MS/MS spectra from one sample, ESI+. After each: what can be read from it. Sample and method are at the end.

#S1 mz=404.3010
m/z 81.0699  43 <C6H9+>; 91.0542  22 <C7H7+>; 93.0698  38 <C7H9+>; 95.0853  46 <C7H11+>; 99.0805  17 <C6H11O+>; 107.0853  30 <C8H11+>; 109.1011  92 <C8H13+>; 111.0803  17 <C7H11O+>; 119.0854  29 <C9H11+>; 121.1011  20 <C9H13+>; 133.1009  20 <C10H13+>; 149.1322  16 <C11H17+>; 151.1118  18 <C10H15O+>; 173.1173  33 <C9H17O3+>; 229.1434  100 <C12H21O4+>; 269.1745  24; 277.2163  25 <C18H29O2+>; 351.2535  20 <C21H35O4+>
-> Ion C21H42NO6+, likely [M+NH4]+ of C21H38O6; structure open. This scan alone may not settle the call. Estimated probability 0.88. It comes off at 295 s.

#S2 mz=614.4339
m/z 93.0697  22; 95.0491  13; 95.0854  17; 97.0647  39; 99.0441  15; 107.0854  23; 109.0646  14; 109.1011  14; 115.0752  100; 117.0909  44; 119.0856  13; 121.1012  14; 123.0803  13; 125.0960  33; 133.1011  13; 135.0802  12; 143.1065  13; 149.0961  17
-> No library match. No formula scored well. Fragments with one fitting formula: 149.0961 C10H13O+, 143.1065 C8H15O2+, 135.0802 C9H11O+, 133.1011 C10H13+, 125.0960 C8H13O+, 123.0803 C8H11O+, 121.1012 C9H13+, 119.0856 C9H11+, 117.0909 C6H13O2+, 115.0752 C6H11O2+, 109.1011 C8H13+, 109.0646 C7H9O+, 107.0854 C8H11+, 99.0441 C5H7O2+, 97.0647 C6H9O+, 95.0854 C7H11+, 95.0491 C6H7O+, 93.0697 C7H9+. It comes off at 307 s.

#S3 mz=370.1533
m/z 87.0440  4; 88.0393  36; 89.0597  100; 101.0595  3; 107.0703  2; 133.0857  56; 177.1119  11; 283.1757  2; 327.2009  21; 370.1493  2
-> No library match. Tentative formulas, best first: C14H28NO8S+ (score 0.40, explains 89%). Fragments with one fitting formula: 133.0857 C6H13O3+, 89.0597 C4H9O2+, 88.0393 C3H6NO2+. Often a marker: 133.0857 (polyethylene glycol unit), 89.0597 (polyethylene glycol unit); isomers are possible. It comes off at 142 s.

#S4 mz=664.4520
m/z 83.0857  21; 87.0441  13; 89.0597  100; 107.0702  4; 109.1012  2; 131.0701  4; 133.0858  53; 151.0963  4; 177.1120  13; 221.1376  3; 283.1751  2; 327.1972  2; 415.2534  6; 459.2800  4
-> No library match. No formula scored well. Fragments with one fitting formula: 133.0858 C6H13O3+, 89.0597 C4H9O2+, 87.0441 C4H7O2+, 83.0857 C6H11+. Often a marker: 133.0858 (polyethylene glycol unit), 89.0597 (polyethylene glycol unit); isomers are possible. It comes off at 219 s.

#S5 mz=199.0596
m/z 93.0696  8 <C7H9+>; 95.0490  28 <C6H7O+>; 97.0647  5 <C6H9O+>; 107.0850  6; 121.1011  9; 123.0438  13 <C7H7O2+>; 139.1117  7; 140.0466  100 <C7H8O3+•>; 143.0853  10; 153.0906  4; 153.1274  5; 155.0702  17 <C8H11O3+>; 157.1010  18; 163.1114  5; 171.0800  5; 171.1164  6; 181.0492  7 <C9H9O4+>; 181.1218  9
-> Tentatively Syringic acid, COc1cc(C(=O)O)cc(OC)c1O (C9H10O5, [M+H]+). Likely class: Benzene and substituted derivatives. Estimated probability 0.60. It comes off at 198 s.
Structure candidates for C9H10O5 [M+H]+, most likely first: Syringic acid, COc1cc(C(=O)O)cc(OC)c1O: 60%; other: 40%

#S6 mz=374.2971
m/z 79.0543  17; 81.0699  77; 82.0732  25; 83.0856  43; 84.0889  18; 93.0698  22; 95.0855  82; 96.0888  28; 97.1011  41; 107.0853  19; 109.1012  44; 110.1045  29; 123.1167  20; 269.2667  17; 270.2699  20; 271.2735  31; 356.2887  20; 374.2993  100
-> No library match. No formula scored well. Fragments with one fitting formula: 123.1167 C9H15+, 109.1012 C8H13+, 107.0853 C8H11+, 97.1011 C7H13+, 95.0855 C7H11+, 93.0698 C7H9+, 83.0856 C6H11+, 81.0699 C6H9+, 79.0543 C6H7+. It comes off at 311 s.

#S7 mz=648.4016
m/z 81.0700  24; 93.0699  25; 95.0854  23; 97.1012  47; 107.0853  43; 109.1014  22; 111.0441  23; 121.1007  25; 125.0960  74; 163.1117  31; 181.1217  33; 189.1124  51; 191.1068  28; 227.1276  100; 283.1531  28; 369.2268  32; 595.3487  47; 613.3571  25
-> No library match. Tentative formulas, best first: C36H59NO7P+ (score 0.40, explains 90%). Fragments with one fitting formula: 163.1117 C11H15O+, 125.0960 C8H13O+, 121.1007 C9H13+, 111.0441 C6H7O2+, 109.1014 C8H13+, 107.0853 C8H11+, 97.1012 C7H13+, 95.0854 C7H11+, 93.0699 C7H9+, 81.0700 C6H9+. It comes off at 311 s.

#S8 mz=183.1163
m/z 81.0700  4 <C6H9+>; 93.0698  3 <C7H9+>; 95.0491  10; 95.0855  6 <C7H11+>; 97.0648  4; 99.0440  9; 109.0648  4; 123.0440  9; 123.0803  10; 125.0596  7; 137.0961  6; 141.0698  9 <C11H9+>; 142.0775  4 <C11H10+•>; 153.0697  9 <C12H9+>; 155.0854  27 <C12H11+>; 165.0910  7; 168.0933  39 <C13H12+•>; 183.1167  100 <C14H15+ (precursor)>
-> Ion formula probably C14H15+. Estimated probability 0.81. It comes off at 225 s.

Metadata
Species named by the depositors: Homo sapiens
Acquired on: Q Exactive
Study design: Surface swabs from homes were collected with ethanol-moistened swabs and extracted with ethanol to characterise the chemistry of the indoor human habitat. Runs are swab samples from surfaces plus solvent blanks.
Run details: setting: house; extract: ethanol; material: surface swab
Title: Homechem LCMS data
Tags: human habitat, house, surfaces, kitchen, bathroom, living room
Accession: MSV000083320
